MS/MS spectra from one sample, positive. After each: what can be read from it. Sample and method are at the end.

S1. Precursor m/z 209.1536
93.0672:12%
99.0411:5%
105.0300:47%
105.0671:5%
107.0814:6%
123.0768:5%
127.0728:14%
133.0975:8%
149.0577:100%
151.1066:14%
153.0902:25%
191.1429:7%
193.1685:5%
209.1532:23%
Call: Precursor loses C4H8 to 153.0902. Fragments: 191.1429 C13H19O+, 153.0902 C9H13O2+. Best ion formula, uncertain: C13H21O2+. Much of the strong signal is not assigned to this ion. Elutes at 3.1 min.

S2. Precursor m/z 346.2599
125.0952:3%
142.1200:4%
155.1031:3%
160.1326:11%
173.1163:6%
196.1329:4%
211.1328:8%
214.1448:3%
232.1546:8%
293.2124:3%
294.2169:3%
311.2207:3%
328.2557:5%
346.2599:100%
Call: Precursor loses H2O + NH3 to 311.2207. Fragments: 232.1546 C11H22NO4+, 160.1326 C8H18NO2+. C18H36NO5+; most likely C18H35NO5 as [M+H]+. No structure assigned. Elutes at 3.0 min.

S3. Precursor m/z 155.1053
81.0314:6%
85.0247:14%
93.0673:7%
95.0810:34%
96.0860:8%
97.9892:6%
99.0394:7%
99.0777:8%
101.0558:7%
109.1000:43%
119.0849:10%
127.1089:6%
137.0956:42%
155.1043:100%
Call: Precursor loses CO to 127.1089, 2 H2O to 119.0849, CH2O2 to 109.1000. Ion formula C9H15O2+; adduct and structure open. This scan alone may not settle the call. Elutes at 3.1 min.

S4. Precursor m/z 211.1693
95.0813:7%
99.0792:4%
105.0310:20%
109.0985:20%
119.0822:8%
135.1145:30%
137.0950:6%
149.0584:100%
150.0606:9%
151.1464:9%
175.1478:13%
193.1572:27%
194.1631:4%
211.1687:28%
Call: Precursor loses H2O to 193.1572, 2 H2O to 175.1478. Fragment formulas: 193.1572 C13H21O+, 175.1478 C13H19+, 135.1145 C10H15+. C13H23O2+; most likely C13H22O2 as [M+H]+. No structure assigned. Much of the strong signal is not assigned to this ion. Elutes at 3.1 min.

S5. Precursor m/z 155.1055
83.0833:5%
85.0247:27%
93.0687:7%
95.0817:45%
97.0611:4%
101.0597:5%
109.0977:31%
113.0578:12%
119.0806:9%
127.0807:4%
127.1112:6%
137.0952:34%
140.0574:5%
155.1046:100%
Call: Precursor loses H2O to 137.0952, CO to 127.1112, C3H6 to 113.0578. Ion formula C9H15O2+; adduct and structure open. This scan alone may not settle the call. Elutes at 3.1 min.

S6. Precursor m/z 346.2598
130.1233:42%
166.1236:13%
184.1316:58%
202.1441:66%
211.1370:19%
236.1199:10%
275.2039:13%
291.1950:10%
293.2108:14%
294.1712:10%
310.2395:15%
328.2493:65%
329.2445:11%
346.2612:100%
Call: Precursor loses H2O to 328.2493, 2 H2O to 310.2395. C18H36NO5+; most likely C18H35NO5 as [M+H]+. No structure assigned. This scan alone may not settle the call. Elutes at 3.0 min.

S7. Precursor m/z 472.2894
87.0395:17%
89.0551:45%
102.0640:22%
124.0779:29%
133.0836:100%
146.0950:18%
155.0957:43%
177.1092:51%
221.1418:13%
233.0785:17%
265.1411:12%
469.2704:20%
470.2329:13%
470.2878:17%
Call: Small ions: 102.0640 C3H8N3O+. Formula: undetermined. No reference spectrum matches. Elutes at 2.9 min.

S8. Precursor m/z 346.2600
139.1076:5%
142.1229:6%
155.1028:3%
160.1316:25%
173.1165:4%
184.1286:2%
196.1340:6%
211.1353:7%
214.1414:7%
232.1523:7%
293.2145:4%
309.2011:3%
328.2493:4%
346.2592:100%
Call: Precursor loses H2O to 328.2493. C18H36NO5+; most likely C18H35NO5 as [M+H]+. No structure assigned. This scan alone may not settle the call. Elutes at 3.0 min.

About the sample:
Organism or sample type: Homo sapiens
MS platform: maXis
Clinical group: healthy
Material: skin
Study: DrugMetabolism
Keywords: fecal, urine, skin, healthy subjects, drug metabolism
